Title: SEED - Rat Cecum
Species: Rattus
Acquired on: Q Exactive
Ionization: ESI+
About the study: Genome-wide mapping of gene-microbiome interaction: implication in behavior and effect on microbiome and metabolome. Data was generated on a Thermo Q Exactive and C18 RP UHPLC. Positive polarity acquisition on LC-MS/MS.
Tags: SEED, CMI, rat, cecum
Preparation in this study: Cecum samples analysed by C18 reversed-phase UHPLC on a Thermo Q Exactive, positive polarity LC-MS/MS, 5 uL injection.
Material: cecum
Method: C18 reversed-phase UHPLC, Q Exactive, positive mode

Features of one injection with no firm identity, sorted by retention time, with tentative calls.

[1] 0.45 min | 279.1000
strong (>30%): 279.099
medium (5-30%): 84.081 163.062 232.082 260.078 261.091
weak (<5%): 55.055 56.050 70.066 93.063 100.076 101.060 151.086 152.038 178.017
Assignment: Low-mass fragments fit 151.086 C8H11N2O+, 101.060 C5H9O2+, 100.076 C5H10NO+, 84.081 C5H10N+, 55.055 C4H7+. Tentative formulas, best first: C13H16ClN4O+, score 0.17.

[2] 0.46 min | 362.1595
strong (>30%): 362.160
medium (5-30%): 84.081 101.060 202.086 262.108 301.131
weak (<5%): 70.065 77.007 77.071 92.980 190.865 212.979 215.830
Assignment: Tentative formulas, best first: C19H24NO6+, score 0.84. Assuming C19H24NO6+: peaks explained: 262.108 C14H16NO4+, 202.086 C12H12NO2+, 101.060 C5H9O2+.

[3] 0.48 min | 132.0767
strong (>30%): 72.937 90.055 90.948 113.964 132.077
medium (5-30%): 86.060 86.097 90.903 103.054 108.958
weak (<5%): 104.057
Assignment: Composition C4H10N3O2+; not identified further. Some main peaks are unassigned, so the spectrum may be mixed.
